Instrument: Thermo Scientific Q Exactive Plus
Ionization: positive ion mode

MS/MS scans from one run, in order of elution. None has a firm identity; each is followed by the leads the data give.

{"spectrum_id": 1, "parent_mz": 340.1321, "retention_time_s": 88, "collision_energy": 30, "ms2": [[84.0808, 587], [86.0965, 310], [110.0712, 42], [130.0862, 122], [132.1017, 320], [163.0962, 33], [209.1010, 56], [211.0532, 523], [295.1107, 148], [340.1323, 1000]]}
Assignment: Precursor loses CH3NO to 295.1107. Formula candidates: C15H22N3O4S+ (89% of fragment height). The first would be C15H21N3O4S as [M+H]+. If C15H22N3O4S+: main product ions: 295.1107 C14H19N2O3S+, 211.0532 C9H11N2O2S+, 163.0962 C7H15O4+, 132.1017 C6H14NO2+, 130.0862 C6H12NO2+, 110.0712 C5H8N3+, 86.0965 C5H12N+, 84.0808 C5H10N+.

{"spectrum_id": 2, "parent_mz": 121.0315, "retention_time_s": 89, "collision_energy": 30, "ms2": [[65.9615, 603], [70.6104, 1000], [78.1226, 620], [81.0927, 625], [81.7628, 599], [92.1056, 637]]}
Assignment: Ion formula probably C4H9O2S+. Much of the strong signal is not assigned to this ion. The spectrum may be mixed.

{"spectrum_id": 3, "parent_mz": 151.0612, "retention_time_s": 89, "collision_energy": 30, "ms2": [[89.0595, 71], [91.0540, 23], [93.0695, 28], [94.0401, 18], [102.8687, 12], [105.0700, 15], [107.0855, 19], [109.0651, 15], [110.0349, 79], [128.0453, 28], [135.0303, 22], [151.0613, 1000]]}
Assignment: Ion formula C6H7N4O+; adduct and structure open.

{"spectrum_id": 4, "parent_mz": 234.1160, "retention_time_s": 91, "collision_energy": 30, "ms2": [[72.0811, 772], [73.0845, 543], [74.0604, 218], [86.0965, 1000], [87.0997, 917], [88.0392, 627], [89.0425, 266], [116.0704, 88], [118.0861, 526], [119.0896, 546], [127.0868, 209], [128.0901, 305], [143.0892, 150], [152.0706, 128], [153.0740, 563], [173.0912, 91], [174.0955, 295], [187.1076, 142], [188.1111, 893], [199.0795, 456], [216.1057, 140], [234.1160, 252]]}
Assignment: Ion formula C9H17N2O5+; adduct and structure open. The selected precursor is its M+1 isotope peak.

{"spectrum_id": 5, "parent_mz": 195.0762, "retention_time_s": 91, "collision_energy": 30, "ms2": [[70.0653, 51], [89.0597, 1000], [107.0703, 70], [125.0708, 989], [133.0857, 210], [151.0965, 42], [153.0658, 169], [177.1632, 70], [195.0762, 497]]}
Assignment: Ion formula C9H11N2O3+; adduct and structure open. The spectrum may be mixed.

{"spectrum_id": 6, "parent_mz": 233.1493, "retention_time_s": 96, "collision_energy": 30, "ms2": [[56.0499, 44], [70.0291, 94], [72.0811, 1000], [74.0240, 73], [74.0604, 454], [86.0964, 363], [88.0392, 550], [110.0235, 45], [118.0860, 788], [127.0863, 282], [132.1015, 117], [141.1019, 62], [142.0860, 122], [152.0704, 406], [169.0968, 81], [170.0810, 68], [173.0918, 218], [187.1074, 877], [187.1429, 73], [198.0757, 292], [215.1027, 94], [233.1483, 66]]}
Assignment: Likely formula C10H20N2O4 ([M+H]+, ion C10H21N2O4+). Class: Carboxylic acids and derivatives. The spectrum may be mixed.
Fragment ions: 56.0499 C3H6N+ (C7H15NO4 lost); 70.0291 C3H4NO+ (C7H17NO3 lost); 72.0811 C4H10N+ (C6H11NO4 lost); 74.0240 C2H4NO2+ (C8H17NO2 lost); 74.0604 C3H8NO+ (C7H13NO3 lost); 86.0964 C5H12N+ (C5H9NO4 lost); 88.0392 C3H6NO2+ (C7H15NO2 lost); 110.0235 C5H4NO2+ (C5H17NO2 lost); 118.0860 C5H12NO2+ (C5H9NO2 lost); 127.0863 C6H11N2O+ (C4H10O3 lost); 132.1015 C6H14NO2+ (C4H7NO2 lost); 141.1019 C7H13N2O+ (C3H8O3 lost); 142.0860 C7H12NO2+ (C3H9NO2 lost); 152.0704 C8H10NO2+ (C2H11NO2 lost); 169.0968 C8H13N2O2+ (C2H8O2 lost); 170.0810 C8H12NO3+ (C2H9NO lost); 173.0918 C7H13N2O3+ (C3H8O lost); 187.1074 C8H15N2O3+ (C2H6O lost); 187.1429 C9H19N2O2+ (CH2O2 lost); 233.1483 C10H21N2O4+ precursor

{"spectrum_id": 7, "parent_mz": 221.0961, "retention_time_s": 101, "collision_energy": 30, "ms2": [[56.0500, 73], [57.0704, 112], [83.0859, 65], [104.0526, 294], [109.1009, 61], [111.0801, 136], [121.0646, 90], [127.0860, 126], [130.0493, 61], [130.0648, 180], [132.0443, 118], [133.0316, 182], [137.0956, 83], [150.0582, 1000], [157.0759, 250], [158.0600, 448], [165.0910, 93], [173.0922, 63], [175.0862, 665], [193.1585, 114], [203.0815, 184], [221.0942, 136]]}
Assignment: Tentatively Alanyl-methionine, CSCCC(NC(=O)C(C)N)C(=O)O or a related isomer (C8H16N2O3S, [M+H]+).

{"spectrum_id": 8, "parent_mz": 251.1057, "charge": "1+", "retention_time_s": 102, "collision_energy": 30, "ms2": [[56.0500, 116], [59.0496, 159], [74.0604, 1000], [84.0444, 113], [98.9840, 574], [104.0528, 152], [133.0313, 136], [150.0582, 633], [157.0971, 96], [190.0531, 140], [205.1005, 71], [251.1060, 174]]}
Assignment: Likely Thr-Met, CSCCC(NC(=O)C(N)C(C)O)C(=O)O or a close isomer (C9H18N2O4S, [M+H]+). Class: Carboxylic acids and derivatives.
Fragment ions: 56.0500 C3H6N+ (C6H13NO4S lost); 59.0496 C3H7O+ (C6H12N2O3S lost); 74.0604 C3H8NO+ (C6H11NO3S lost); 84.0444 C4H6NO+ (C5H13NO3S lost); 104.0528 C4H10NS+ (C5H9NO4 lost); 133.0313 C5H9O2S+ (C4H10N2O2 lost); 150.0582 C5H12NO2S+ (C4H7NO2 lost); 157.0971 C7H13N2O2+ (C2H6O2S lost); 190.0531 C7H12NO3S+ (C2H7NO lost); 205.1005 C8H17N2O2S+ (CH2O2 lost); 251.1060 C9H19N2O4S+ precursor
Candidates for C9H18N2O4S [M+H]+, with the chance of each: Thr-Met, CSCCC(NC(=O)C(N)C(C)O)C(=O)O, p=0.79; other, p=0.21

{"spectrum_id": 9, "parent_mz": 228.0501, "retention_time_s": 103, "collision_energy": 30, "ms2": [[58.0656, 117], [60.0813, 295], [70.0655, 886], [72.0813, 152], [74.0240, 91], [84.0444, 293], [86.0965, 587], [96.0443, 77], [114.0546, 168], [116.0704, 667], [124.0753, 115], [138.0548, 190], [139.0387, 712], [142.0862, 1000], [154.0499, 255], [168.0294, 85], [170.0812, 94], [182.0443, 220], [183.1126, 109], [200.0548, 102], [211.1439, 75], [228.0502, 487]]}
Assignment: Ion formula C9H10NO6+; adduct and structure open.

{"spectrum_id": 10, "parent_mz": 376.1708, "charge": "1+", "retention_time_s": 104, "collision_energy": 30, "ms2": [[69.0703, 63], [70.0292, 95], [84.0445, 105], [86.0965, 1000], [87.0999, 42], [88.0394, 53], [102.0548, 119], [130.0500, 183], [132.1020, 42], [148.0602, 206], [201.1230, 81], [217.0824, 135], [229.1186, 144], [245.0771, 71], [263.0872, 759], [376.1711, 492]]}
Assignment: Tentatively Ile-Asp-Glu, CCC(C)C(N)C(=O)NC(CC(=O)O)C(=O)NC(CCC(=O)O)C(=O)O or a related isomer (C15H25N3O8, [M+H]+). Class: Polypeptides.
Fragment ions: 69.0703 C5H9+; 70.0292 C3H4NO+; 84.0445 C4H6NO+; 86.0965 C5H12N+; 88.0394 C3H6NO2+; 102.0548 C4H8NO2+; 130.0500 C5H8NO3+; 132.1020 C6H14NO2+; 148.0602 C5H10NO4+; 201.1230 C9H17N2O3+ (C6H9NO5 lost); 217.0824 C8H13N2O5+ (C7H13NO3 lost); 229.1186 C10H17N2O4+ (C5H9NO4 lost); 245.0771 C9H13N2O6+ (C6H13NO2 lost); 263.0872 C9H15N2O7+ (C6H11NO lost); 376.1711 C15H26N3O8+ precursor
Candidates for C15H25N3O8 [M+H]+, with the chance of each: Ile-Asp-Glu, CCC(C)C(N)C(=O)NC(CC(=O)O)C(=O)NC(CCC(=O)O)C(=O)O, p=0.28; Leu-Asp-Glu, CC(C)CC(N)C(=O)NC(CC(=O)O)C(=O)NC(CCC(=O)O)C(=O)O, p=0.05; other, p=0.67

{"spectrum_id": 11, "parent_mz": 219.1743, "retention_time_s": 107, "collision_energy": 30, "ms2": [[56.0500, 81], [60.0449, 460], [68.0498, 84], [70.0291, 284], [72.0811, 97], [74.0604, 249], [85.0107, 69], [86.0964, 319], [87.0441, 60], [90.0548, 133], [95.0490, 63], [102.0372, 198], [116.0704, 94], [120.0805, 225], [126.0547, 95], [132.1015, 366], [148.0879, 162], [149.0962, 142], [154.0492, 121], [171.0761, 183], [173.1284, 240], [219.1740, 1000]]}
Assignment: Small ions: 149.0962 C10H13O+, 95.0490 C6H7O+. The spectrum may be mixed.

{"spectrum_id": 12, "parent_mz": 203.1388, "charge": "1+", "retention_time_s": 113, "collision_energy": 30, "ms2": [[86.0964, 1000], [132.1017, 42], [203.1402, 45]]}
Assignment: Tentatively Ala-Leu, CC(C)CC(NC(=O)C(C)N)C(=O)O or a related isomer (C9H18N2O3, [M+H]+). Class: Carboxylic acids and derivatives.
Fragment ions: 86.0964 C5H12N+ (C4H7NO3 lost); 132.1017 C6H14NO2+ (C3H5NO lost); 203.1402 C9H19N2O3+ precursor
Candidates for C9H18N2O3 [M+H]+, with the chance of each: Ala-Leu, CC(C)CC(NC(=O)C(C)N)C(=O)O, p=0.53; Ala-Ile, CCC(C)C(NC(=O)C(C)N)C(=O)O, p=0.10; other, p=0.37

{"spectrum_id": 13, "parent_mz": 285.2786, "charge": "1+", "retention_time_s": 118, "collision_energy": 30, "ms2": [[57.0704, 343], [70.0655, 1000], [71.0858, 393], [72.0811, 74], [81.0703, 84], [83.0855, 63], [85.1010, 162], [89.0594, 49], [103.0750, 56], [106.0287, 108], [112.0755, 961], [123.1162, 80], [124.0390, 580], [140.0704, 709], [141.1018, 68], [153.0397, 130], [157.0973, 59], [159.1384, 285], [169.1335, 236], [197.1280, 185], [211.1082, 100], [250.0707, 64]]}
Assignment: Small ions: 159.1384 C9H19O2+, 85.1010 C6H13+, 83.0855 C6H11+, 81.0703 C6H9+, 72.0811 C4H10N+, 71.0858 C5H11+, 70.0655 C4H8N+, 57.0704 C4H9+. Commonly read as 70.0655 (proline immonium), though other structures fit.

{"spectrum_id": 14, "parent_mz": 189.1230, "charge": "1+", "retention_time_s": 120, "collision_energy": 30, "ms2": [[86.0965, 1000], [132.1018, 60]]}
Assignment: Likely formula C8H16N2O3 ([M+H]+, ion C8H17N2O3+). Class: Carboxylic acids and derivatives.
Fragment ions: 86.0965 C5H12N+ (C3H5NO3 lost); 132.1018 C6H14NO2+ (C2H3NO lost)
Candidates for C8H16N2O3 [M+H]+, with the chance of each: Gly-Leu, CC(C)CC(NC(=O)CN)C(=O)O, p=0.34; Gly-Ile, CCC(C)C(NC(=O)CN)C(=O)O, p=0.04; other, p=0.62

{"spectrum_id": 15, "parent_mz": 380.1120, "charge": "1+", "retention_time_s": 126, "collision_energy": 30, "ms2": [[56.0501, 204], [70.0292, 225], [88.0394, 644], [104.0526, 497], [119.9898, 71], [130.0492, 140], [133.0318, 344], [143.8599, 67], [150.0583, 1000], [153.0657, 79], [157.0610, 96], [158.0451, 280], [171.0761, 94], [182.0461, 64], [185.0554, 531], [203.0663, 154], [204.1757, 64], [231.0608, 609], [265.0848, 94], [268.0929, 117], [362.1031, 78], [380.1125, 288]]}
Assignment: Tentatively Met-Asp-Asp, CSCCC(N)C(=O)NC(CC(=O)O)C(=O)NC(CC(=O)O)C(=O)O or a related isomer (C13H21N3O8S, [M+H]+).
Fragment ions: 56.0501 C3H6N+; 70.0292 C3H4NO+; 88.0394 C3H6NO2+; 104.0526 C4H10NS+; 130.0492 C5H8NO3+; 133.0318 C5H9O2S+; 150.0583 C5H12NO2S+; 153.0657 C7H9N2O2+; 157.0610 C6H9N2O3+; 158.0451 C6H8NO4+; 171.0761 C7H11N2O3+; 185.0554 C7H9N2O4+ (C6H13NO4S lost); 203.0663 C7H11N2O5+ (C6H11NO3S lost); 231.0608 C8H11N2O6+ (C5H11NO2S lost); 265.0848 C9H17N2O5S+ (C4H5NO3 lost); 268.0929 C11H14N3O5+ (C2H8O3S lost); 380.1125 C13H22N3O8S+ precursor

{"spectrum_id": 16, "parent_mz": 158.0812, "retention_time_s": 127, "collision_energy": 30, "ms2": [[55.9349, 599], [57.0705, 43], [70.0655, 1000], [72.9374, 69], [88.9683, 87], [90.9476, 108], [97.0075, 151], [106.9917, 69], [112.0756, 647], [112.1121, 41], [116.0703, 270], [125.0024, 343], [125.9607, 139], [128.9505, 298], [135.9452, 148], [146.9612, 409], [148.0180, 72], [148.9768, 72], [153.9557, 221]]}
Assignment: [M+H]+ of C7H11NO3; best candidate, uncertain: N-acetylproline, CC(=O)N1CCCC1C(=O)O. The spectrum may be mixed.

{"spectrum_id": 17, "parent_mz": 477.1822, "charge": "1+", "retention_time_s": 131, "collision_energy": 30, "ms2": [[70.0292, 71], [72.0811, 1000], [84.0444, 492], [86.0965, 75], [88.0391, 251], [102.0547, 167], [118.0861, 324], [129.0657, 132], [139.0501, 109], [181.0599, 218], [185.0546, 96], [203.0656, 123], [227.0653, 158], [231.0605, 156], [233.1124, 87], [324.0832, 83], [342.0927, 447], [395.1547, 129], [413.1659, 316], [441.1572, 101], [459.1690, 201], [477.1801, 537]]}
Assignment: Ion formula probably C18H29N4O11+.
Fragment ions: 70.0292 C3H4NO+; 72.0811 C4H10N+; 84.0444 C4H6NO+; 86.0965 C5H12N+; 88.0391 C3H6NO2+; 102.0547 C4H8NO2+; 118.0861 C5H12NO2+; 129.0657 C5H9N2O2+; 139.0501 C6H7N2O2+; 181.0599 C8H9N2O3+; 185.0546 C7H9N2O4+; 203.0656 C7H11N2O5+; 227.0653 C9H11N2O5+; 231.0605 C8H11N2O6+; 233.1124 C9H17N2O5+; 342.0927 C13H16N3O8+ (C5H13NO3 lost); 413.1659 C17H25N4O8+ (CH2O2 + H2O lost); 477.1801 C18H29N4O11+ precursor

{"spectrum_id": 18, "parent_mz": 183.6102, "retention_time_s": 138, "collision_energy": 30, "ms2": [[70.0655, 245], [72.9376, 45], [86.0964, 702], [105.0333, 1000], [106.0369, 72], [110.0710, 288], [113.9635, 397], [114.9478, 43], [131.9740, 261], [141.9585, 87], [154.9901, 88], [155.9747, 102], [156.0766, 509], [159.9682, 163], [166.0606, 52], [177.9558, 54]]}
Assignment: No confident match or formula. The spectrum may be mixed.

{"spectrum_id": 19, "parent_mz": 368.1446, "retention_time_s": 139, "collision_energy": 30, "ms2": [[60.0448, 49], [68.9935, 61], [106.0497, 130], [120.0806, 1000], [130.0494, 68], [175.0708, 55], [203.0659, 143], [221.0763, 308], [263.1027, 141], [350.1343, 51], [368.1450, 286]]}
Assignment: Likely formula C16H21N3O7 ([M+H]+, ion C16H22N3O7+).
Fragment ions: 60.0448 C2H6NO+; 106.0497 C3H8NO3+; 120.0806 C8H10N+; 130.0494 C5H8NO3+; 175.0708 C6H11N2O4+ (C10H11NO3 lost); 203.0659 C7H11N2O5+ (C9H11NO2 lost); 221.0763 C7H13N2O6+ (C9H9NO lost); 263.1027 C13H15N2O4+ (C3H7NO3 lost); 350.1343 C16H20N3O6+ (H2O lost); 368.1450 C16H22N3O7+ precursor
Candidates for C16H21N3O7 [M+H]+, with the chance of each: Phe-Asp-Ser, NC(Cc1ccccc1)C(=O)NC(CC(=O)O)C(=O)NC(CO)C(=O)O, p=0.26; NC(Cc1ccccc1)C(=O)NC(CC(=O)NC(CO)C(=O)O)C(=O)O (in silico), p=0.07; other, p=0.67

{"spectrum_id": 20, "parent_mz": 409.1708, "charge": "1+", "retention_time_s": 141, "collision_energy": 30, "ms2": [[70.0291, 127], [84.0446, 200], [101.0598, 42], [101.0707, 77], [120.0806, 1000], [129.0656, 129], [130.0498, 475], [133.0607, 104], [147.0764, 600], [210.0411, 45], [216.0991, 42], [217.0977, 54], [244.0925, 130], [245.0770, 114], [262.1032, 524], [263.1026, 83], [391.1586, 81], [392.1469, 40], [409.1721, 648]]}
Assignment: Tentatively Phe-Asp-Gln, NC(=O)CCC(NC(=O)C(CC(=O)O)NC(=O)C(N)Cc1ccccc1)C(=O)O or a related isomer (C18H24N4O7, [M+H]+).
Fragment ions: 70.0291 C3H4NO+; 84.0446 C4H6NO+; 101.0598 C5H9O2+; 101.0707 C4H9N2O+; 120.0806 C8H10N+; 129.0656 C5H9N2O2+; 130.0498 C5H8NO3+; 133.0607 C4H9N2O3+; 147.0764 C5H11N2O3+; 217.0977 C12H13N2O2+ (C6H12N2O5 lost); 244.0925 C9H14N3O5+ (C9H11NO2 lost); 245.0770 C9H13N2O6+ (C9H12N2O lost); 262.1032 C9H16N3O6+ (C9H9NO lost); 263.1026 C13H15N2O4+ (C5H10N2O3 lost); 409.1721 C18H25N4O7+ precursor
Candidates for C18H24N4O7 [M+H]+, with the chance of each: Phe-Asp-Gln, NC(=O)CCC(NC(=O)C(CC(=O)O)NC(=O)C(N)Cc1ccccc1)C(=O)O, p=0.41; other, p=0.59

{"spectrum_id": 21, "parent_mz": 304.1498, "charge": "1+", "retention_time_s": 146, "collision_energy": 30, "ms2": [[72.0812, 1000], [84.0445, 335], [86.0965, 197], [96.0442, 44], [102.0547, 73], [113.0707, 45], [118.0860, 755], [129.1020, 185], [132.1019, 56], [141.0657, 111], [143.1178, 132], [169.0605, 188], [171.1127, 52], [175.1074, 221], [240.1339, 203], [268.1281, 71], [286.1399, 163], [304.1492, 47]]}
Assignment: Tentatively Glu-Gly-Val, CC(C)C(NC(=O)CNC(=O)C(N)CCC(=O)O)C(=O)O or a related isomer (C12H21N3O6, [M+H]+). Class: Polypeptides.
Fragment ions: 72.0812 C4H10N+; 84.0445 C4H6NO+; 86.0965 C5H12N+; 96.0442 C5H6NO+; 102.0547 C4H8NO2+; 113.0707 C5H9N2O+ (C7H13NO5 lost); 118.0860 C5H12NO2+ (C7H10N2O4 lost); 129.1020 C6H13N2O+ (C6H9NO5 lost); 132.1019 C6H14NO2+ (C6H8N2O4 lost); 141.0657 C6H9N2O2+ (C6H13NO4 lost); 143.1178 C7H15N2O+ (C5H7NO5 lost); 169.0605 C7H9N2O3+ (C5H13NO3 lost); 171.1127 C8H15N2O2+ (C4H7NO4 lost); 175.1074 C7H15N2O3+ (C5H7NO3 lost); 240.1339 C11H18N3O3+ (CH2O2 + H2O lost); 268.1281 C12H18N3O4+ (2 H2O lost); 286.1399 C12H20N3O5+ (H2O lost); 304.1492 C12H22N3O6+ precursor
Candidates for C12H21N3O6 [M+H]+, with the chance of each: Glu-Gly-Val, CC(C)C(NC(=O)CNC(=O)C(N)CCC(=O)O)C(=O)O, p=0.41; other, p=0.59

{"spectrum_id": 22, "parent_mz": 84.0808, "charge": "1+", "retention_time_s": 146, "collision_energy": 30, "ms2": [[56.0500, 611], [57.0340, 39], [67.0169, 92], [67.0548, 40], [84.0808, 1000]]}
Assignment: Likely formula C5H9N ([M+H]+, ion C5H10N+).
Fragment ions: 56.0500 C3H6N+ (C2H4 lost); 67.0548 C5H7+ (NH3 lost); 84.0808 C5H10N+ precursor
Candidates, with the chance of each: Pentanenitrile, CCCCC#N as [M+H]+, p=0.08; Prolinol, OCC1CCCN1 as [M+H-H2O]+, p=0.03; other, p=0.89
